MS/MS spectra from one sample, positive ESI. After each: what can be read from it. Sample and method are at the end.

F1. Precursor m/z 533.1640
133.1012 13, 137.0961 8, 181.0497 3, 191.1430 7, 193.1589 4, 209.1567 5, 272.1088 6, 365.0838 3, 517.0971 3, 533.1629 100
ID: Low-mass fragments fit 133.1012 C10H13+. No formula scored well. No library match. Observed at 157 s.

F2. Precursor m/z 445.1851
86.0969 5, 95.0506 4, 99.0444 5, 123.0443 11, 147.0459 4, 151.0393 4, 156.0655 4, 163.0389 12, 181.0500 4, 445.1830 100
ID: Low-mass fragments fit 123.0443 C7H7O2+, 99.0444 C5H7O2+, 86.0969 C5H12N+. Often a marker: 86.0969 (leucine or isoleucine immonium); isomers are possible. No formula scored well. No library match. Observed at 165 s.

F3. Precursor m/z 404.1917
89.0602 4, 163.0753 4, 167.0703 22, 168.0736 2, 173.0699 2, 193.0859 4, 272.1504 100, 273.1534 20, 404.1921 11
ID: Likely formula C19H25N5O5 ([M+H]+, ion C19H26N5O5+). Observed at 166 s.
Peak assignments: 404.1921: C19H26N5O5+ precursor; 272.1504: C14H18N5O+ loss of C5H8O4; 193.0859: C11H13O3+; 167.0703: C9H11O3+
Ranked candidates for C19H25N5O5 [M+H]+: CCCCCC(=O)Cc1cnc2c3ncn(C4OC(CO)C(O)C4O)c3ncn12 (in silico) 0.18; Nc1nc(C#CCCCC2(O)CCC2)nc2c1ncn2C1OC(CO)C(O)C1O 0.03; other 0.79

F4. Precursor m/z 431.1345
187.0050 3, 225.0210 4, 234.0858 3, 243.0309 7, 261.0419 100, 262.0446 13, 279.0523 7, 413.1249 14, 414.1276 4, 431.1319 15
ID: Precursor loses H2O to 413.1249. Formula candidates: C23H19N4O5+ (75% of fragment height). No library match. Observed at 169 s.

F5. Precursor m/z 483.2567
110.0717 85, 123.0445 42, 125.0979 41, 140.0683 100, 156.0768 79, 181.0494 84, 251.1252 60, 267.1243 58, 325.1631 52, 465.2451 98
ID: Precursor loses H2O to 465.2451. Low-mass fragments fit 156.0768 C6H10N3O2+, 123.0445 C7H7O2+. No formula scored well. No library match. Observed at 174 s.

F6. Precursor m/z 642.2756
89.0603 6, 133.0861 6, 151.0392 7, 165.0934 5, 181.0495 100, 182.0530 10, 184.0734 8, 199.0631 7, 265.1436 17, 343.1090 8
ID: Tentatively COc1cc(C(=O)OCC2OC(OC3CC4(C)COC(C)(C3)C4(O)C=CC(C)=CC(=O)O)C(O)C(O)C2O)cc(OC)c1O or a related isomer (C30H40O14, [M+NH4]+). Observed at 181 s.
Peak assignments: 265.1436: C15H21O4+; 181.0495: C9H9O4+; 151.0392: C8H7O3+; 133.0861: C6H13O3+; 89.0603: C4H9O2+
Ranked candidates for C30H40O14 [M+NH4]+: COc1cc(C(=O)OCC2OC(OC3CC4(C)COC(C)(C3)C4(O)C=CC(C)=CC(=O)O)C(O)C(O)C2O)cc(OC)c1O 0.56; other 0.44

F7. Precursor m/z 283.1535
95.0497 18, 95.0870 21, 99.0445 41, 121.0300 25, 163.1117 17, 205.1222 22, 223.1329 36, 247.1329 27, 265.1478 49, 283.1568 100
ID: Precursor loses 2 H2O to 247.1329, C2H4O2 to 223.1329. Low-mass fragments fit 99.0445 C5H7O2+, 95.0497 C6H7O+. No formula scored well. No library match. Observed at 182 s.

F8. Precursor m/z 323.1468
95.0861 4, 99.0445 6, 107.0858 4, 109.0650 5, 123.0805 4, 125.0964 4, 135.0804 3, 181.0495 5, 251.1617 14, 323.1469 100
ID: Low-mass fragments fit 125.0964 C8H13O+, 123.0805 C8H11O+, 109.0650 C7H9O+, 107.0858 C8H11+, 99.0445 C5H7O2+, 95.0861 C7H11+. No formula scored well. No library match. Observed at 189 s.

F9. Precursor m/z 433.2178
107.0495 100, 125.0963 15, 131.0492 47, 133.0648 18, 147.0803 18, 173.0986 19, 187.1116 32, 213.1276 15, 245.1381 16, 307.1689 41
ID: Low-mass fragments fit 125.0963 C8H13O+, 107.0495 C7H7O+. No formula scored well. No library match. Observed at 196 s.

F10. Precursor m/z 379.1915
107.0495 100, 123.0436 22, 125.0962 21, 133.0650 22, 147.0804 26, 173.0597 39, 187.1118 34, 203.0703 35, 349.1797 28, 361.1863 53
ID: Likely formula C24H26O4 ([M+H]+, ion C24H27O4+). Observed at 198 s.
Peak assignments: 349.1797: C23H25O3+ loss of CH2O; 203.0703: C12H11O3+ loss of C12H16O; 187.1118: C13H15O+ loss of C11H12O3; 173.0597: C11H9O2+; 147.0804: C10H11O+; 133.0650: C9H9O+; 125.0962: C8H13O+; 123.0436: C7H7O2+; 107.0495: C7H7O+
Ranked candidates for C24H26O4 [M+H]+: Estrofurate, CC(=O)Oc1ccc2c(c1)CC=C1C2CCC2(C)C1CCC2(O)c1ccoc1 0.12; other 0.88

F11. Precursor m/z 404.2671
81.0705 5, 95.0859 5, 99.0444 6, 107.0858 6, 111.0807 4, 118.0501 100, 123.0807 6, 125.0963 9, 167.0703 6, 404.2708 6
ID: Low-mass fragments fit 125.0963 C8H13O+, 123.0807 C8H11O+, 118.0501 C4H8NO3+, 107.0858 C8H11+, 99.0444 C5H7O2+. No formula scored well. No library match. Observed at 201 s.

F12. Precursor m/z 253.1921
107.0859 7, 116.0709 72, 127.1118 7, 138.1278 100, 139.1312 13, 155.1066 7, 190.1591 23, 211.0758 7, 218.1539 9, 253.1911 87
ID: Ion formula probably C14H25N2O2+. Observed at 204 s.
Peak assignments: 253.1911: C14H25N2O2+ precursor; 218.1539: C14H20NO+ loss of H2O + NH3; 190.1591: C13H20N+ loss of CH5NO2; 155.1066: C9H15O2+ loss of C5H10N2; 138.1278: C9H16N+ loss of C5H9NO2; 127.1118: C8H15O+ loss of C6H10N2O; 116.0709: C5H10NO2+ loss of C9H15N; 107.0859: C8H11+ loss of C6H14N2O2

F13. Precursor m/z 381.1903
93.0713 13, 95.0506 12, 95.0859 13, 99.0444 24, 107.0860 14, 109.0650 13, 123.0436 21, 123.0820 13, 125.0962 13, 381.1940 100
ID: Low-mass fragments fit 125.0962 C8H13O+, 109.0650 C7H9O+, 107.0860 C8H11+, 99.0444 C5H7O2+, 95.0859 C7H11+. No formula scored well. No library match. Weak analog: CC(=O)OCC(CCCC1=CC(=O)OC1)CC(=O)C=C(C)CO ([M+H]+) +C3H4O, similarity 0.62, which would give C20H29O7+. Observed at 207 s.

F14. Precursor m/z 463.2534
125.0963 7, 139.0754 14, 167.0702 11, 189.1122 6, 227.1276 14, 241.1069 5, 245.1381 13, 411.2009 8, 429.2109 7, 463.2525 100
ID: Low-mass fragments fit 125.0963 C8H13O+. No formula scored well. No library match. Observed at 210 s.

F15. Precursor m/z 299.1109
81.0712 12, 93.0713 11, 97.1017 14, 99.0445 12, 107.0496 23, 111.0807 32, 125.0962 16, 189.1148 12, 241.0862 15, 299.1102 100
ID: Ion formula probably C12H20NaO7+. A better scan would help confirm this. Observed at 210 s.

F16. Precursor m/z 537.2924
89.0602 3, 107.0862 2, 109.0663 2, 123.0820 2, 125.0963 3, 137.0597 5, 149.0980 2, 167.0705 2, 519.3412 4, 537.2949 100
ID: Low-mass fragments fit 125.0963 C8H13O+, 107.0862 C8H11+, 89.0602 C4H9O2+. Often a marker: 89.0602 (polyethylene glycol unit); isomers are possible. No formula scored well. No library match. Observed at 211 s.

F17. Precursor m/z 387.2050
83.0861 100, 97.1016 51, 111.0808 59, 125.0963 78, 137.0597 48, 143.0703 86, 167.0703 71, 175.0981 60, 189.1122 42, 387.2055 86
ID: Low-mass fragments fit 143.0703 C7H11O3+, 125.0963 C8H13O+, 111.0808 C7H11O+, 97.1016 C7H13+, 83.0861 C6H11+. No formula scored well. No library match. Observed at 212 s.

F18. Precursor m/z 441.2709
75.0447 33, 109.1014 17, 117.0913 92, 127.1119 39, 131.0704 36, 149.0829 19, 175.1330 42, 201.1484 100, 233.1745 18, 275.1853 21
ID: Low-mass fragments fit 131.0704 C6H11O3+, 127.1119 C8H15O+, 117.0913 C6H13O2+, 109.1014 C8H13+, 75.0447 C3H7O2+. Formula candidates: C20H41O10+ (84% of fragment height); C21H37N4O6+ (93% of fragment height). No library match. Observed at 215 s.

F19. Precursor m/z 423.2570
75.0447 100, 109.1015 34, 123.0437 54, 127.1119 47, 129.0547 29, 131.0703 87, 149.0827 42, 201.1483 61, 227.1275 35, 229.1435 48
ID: Low-mass fragments fit 131.0703 C6H11O3+, 129.0547 C6H9O3+, 127.1119 C8H15O+, 109.1015 C8H13+, 75.0447 C3H7O2+. No formula scored well. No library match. Observed at 216 s.

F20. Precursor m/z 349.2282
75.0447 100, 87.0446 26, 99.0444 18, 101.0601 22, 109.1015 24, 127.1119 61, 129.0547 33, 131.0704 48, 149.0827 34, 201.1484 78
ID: Low-mass fragments fit 131.0704 C6H11O3+, 129.0547 C6H9O3+, 127.1119 C8H15O+, 109.1015 C8H13+, 101.0601 C5H9O2+, 99.0444 C5H7O2+, 87.0446 C4H7O2+, 75.0447 C3H7O2+. Formula candidates: C15H33N4O3S+ (96% of fragment height). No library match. Observed at 218 s.

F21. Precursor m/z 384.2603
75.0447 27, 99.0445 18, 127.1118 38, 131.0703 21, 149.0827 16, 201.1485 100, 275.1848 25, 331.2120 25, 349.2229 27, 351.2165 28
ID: Precursor loses H2O + NH3 to 349.2229. Low-mass fragments fit 127.1118 C8H15O+, 99.0445 C5H7O2+, 75.0447 C3H7O2+. No formula scored well. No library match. Observed at 219 s.

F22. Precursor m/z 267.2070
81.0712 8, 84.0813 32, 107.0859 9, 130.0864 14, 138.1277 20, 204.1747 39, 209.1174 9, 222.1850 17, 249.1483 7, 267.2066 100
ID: Ion formula probably C15H27N2O2+. This ion alone may not settle the call. Observed at 219 s.
Peak assignments: 267.2066: C15H27N2O2+ precursor; 222.1850: C14H24NO+ loss of CH3NO; 204.1747: C14H22N+ loss of CH5NO2; 138.1277: C9H16N+ loss of C6H11NO2; 130.0864: C6H12NO2+ loss of C9H15N; 107.0859: C8H11+ loss of C7H16N2O2; 84.0813: C5H10N+ loss of C10H17NO2

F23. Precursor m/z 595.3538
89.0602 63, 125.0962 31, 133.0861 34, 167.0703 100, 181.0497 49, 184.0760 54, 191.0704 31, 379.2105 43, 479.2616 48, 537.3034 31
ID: Low-mass fragments fit 133.0861 C6H13O3+, 125.0962 C8H13O+, 89.0602 C4H9O2+. Often a marker: 133.0861 (polyethylene glycol unit), 89.0602 (polyethylene glycol unit); isomers are possible. No formula scored well. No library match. Observed at 220 s.

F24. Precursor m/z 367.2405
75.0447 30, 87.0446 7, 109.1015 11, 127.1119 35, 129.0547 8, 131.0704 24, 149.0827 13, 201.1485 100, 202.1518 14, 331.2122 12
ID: Low-mass fragments fit 131.0704 C6H11O3+, 129.0547 C6H9O3+, 127.1119 C8H15O+, 109.1015 C8H13+, 87.0446 C4H7O2+, 75.0447 C3H7O2+. Formula candidates: C21H36O3P+ (74% of fragment height). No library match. Observed at 221 s.

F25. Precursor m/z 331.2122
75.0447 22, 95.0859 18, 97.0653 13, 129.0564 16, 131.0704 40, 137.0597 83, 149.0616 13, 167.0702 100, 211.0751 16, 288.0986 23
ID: Ion formula probably C17H31O6+. This ion alone may not settle the call. Observed at 223 s.
Peak assignments: 167.0702: C9H11O3+ loss of C8H20O3; 137.0597: C8H9O2+ loss of C9H22O4; 131.0704: C6H11O3+; 97.0653: C6H9O+; 95.0859: C7H11+; 75.0447: C3H7O2+

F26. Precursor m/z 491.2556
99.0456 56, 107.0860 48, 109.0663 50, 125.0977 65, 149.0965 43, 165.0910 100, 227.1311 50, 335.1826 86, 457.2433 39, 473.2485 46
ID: Low-mass fragments fit 149.0965 C10H13O+, 107.0860 C8H11+. No formula scored well. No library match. Observed at 224 s.

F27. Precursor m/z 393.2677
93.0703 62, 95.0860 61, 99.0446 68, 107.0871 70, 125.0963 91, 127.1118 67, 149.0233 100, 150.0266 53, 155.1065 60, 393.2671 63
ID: Low-mass fragments fit 127.1118 C8H15O+, 125.0963 C8H13O+, 99.0446 C5H7O2+, 95.0860 C7H11+, 93.0703 C7H9+. No formula scored well. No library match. Observed at 224 s.

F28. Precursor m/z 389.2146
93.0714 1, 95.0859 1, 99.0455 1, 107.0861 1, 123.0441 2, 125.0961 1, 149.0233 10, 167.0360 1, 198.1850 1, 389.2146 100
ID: Likely formula C15H28N6O6 ([M+H]+, ion C15H29N6O6+). A better scan would help confirm this. Observed at 224 s.
Peak assignments: 389.2146: C15H29N6O6+ precursor; 198.1850: C12H24NO+ loss of C3H5N5O5; 149.0233: C8H5O3+; 125.0961: C8H13O+; 123.0441: C7H7O2+; 107.0861: C8H11+; 95.0859: C7H11+
Ranked candidates for C15H28N6O6 [M+H]+: COCN(COC)c1nc(N(COC)COC)nc(N2COC(C)OC2)n1 0.09; COCN(COC)c1nc(N(COC)COC)nc(N(COC)C(C)=O)n1 (in silico) 0.03; other 0.88

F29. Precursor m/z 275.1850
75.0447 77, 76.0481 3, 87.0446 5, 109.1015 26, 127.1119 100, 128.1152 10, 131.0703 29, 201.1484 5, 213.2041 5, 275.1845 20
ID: Ion formula probably C14H27O5+. Observed at 228 s.
Peak assignments: 275.1845: C14H27O5+ precursor; 201.1484: C11H21O3+ loss of C3H6O2; 131.0703: C6H11O3+ loss of C8H16O2; 127.1119: C8H15O+ loss of C6H12O4; 109.1015: C8H13+ loss of C6H14O5; 87.0446: C4H7O2+ loss of C10H20O3; 75.0447: C3H7O2+

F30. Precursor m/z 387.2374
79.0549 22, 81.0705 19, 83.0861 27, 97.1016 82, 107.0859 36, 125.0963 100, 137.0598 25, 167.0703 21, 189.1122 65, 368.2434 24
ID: Low-mass fragments fit 125.0963 C8H13O+, 107.0859 C8H11+, 97.1016 C7H13+, 83.0861 C6H11+, 81.0705 C6H9+, 79.0549 C6H7+. No formula scored well. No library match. Observed at 234 s.

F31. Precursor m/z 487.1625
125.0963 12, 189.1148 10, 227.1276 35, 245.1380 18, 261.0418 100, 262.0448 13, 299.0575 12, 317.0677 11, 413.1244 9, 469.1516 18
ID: Precursor loses H2O to 469.1516. Low-mass fragments fit 125.0963 C8H13O+. Formula candidates: C23H24FN4O7+ (96% of fragment height); C26H23N4O6+ (93% of fragment height). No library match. Observed at 240 s.

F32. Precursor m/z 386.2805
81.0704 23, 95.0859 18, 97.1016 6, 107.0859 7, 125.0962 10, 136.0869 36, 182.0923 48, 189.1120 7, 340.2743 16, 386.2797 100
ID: Precursor loses CH2O2 to 340.2743. Formula candidates: C23H36N3O2+ (92% of fragment height). If right, neutral C23H35N3O2, [M+H]+. Assuming C23H36N3O2+: main product ions: 340.2743 C22H34N3+, 182.0923 C8H12N3O2+, 136.0869 C7H10N3+, 125.0962 C8H13O+, 107.0859 C8H11+, 97.1016 C7H13+, 95.0859 C7H11+, 81.0704 C6H9+. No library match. Observed at 245 s.

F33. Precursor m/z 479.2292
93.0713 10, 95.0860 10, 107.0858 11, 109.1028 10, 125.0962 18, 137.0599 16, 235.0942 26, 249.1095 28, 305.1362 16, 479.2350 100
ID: Low-mass fragments fit 125.0962 C8H13O+, 107.0858 C8H11+, 95.0860 C7H11+. No formula scored well. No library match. Observed at 250 s.

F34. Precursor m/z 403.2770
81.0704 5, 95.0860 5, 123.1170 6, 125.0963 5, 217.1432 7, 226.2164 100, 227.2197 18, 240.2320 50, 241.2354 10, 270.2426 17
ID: Low-mass fragments fit 125.0963 C8H13O+, 123.1170 C9H15+, 81.0704 C6H9+. No formula scored well. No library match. Observed at 252 s.

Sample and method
Listed for the study as a whole: Homo sapiens, environmental samples
Mass spectrometer: Orbitrap (Q-Exactive)
Preparation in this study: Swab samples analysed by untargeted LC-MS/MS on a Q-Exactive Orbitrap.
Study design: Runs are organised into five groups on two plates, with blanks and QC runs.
Material: swab
